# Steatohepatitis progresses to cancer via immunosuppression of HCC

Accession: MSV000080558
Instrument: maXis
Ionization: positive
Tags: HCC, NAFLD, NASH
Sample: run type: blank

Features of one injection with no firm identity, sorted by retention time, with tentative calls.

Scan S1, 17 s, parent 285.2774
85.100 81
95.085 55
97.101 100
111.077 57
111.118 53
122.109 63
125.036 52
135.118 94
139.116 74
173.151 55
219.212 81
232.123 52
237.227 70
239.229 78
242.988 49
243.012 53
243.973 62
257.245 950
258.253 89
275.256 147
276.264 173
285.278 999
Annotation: [M+H]+ of C18H36O2; probably ethyl hexadecanoate, CCCCCCCCCCCCCCCC(=O)OCC or a near isomer. Confidence 0.90.
Ranked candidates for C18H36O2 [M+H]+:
ethyl hexadecanoate, CCCCCCCCCCCCCCCC(=O)OCC (0.34)
stearic acid, CCCCCCCCCCCCCCCCCC(=O)O (0.08)
none of these (0.58)
Peaks:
285.278 C18H37O2+ precursor
257.245 C16H33O2+ (C2H4 lost)
219.212 C16H27+ (C2H10O2 lost)
135.118 C10H15+
111.118 C8H15+
97.101 C7H13+
95.085 C7H11+
85.100 C6H13+

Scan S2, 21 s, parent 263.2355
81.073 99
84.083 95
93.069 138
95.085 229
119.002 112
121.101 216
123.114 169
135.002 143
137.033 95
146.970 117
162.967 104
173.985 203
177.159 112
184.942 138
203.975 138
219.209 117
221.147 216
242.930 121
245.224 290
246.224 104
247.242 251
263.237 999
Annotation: Precursor loses H2O to 245.224. Fragments with one fitting formula: 121.101 C9H13+. Formula: undetermined. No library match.

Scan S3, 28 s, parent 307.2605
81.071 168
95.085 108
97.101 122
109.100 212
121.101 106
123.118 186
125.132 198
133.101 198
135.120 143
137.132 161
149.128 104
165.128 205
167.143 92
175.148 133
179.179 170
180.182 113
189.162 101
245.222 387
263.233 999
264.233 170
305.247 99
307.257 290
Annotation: Best ion formula, uncertain: C20H35O2+. Confidence 0.58.
Peaks:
189.162 C14H21+
179.179 C13H23+
175.148 C13H19+
167.143 C11H19O+
165.128 C11H17O+
137.132 C10H17+
133.101 C10H13+
125.132 C9H17+
123.118 C9H15+
121.101 C9H13+
109.100 C8H13+
97.101 C7H13+
95.085 C7H11+
81.071 C6H9+

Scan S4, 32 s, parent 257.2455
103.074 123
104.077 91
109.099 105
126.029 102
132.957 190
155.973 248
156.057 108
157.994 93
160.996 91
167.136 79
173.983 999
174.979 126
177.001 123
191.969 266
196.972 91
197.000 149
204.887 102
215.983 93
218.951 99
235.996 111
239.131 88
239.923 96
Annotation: Formula: undetermined. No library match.

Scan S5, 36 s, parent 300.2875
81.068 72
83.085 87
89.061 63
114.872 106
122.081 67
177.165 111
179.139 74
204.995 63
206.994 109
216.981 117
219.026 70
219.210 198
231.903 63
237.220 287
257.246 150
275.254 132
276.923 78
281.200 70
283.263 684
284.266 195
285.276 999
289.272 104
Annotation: Best ion formula, uncertain: C18H38NO2+.

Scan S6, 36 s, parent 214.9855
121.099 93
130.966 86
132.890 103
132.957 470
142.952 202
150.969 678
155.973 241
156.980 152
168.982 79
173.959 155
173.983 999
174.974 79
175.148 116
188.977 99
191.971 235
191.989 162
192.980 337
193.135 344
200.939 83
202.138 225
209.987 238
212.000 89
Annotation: Likely inorganic or metal-containing ion. Confidence 0.80.

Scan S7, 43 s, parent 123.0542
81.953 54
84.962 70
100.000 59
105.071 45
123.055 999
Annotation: Best ion formula, uncertain: C6H7N2O+. This scan alone may not settle the call.

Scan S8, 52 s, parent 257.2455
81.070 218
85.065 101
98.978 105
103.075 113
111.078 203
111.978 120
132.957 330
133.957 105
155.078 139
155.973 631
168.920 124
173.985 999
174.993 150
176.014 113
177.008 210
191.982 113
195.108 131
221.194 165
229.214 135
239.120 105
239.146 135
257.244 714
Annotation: Precursor loses C2H4 to 229.214. Formula: undetermined. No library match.
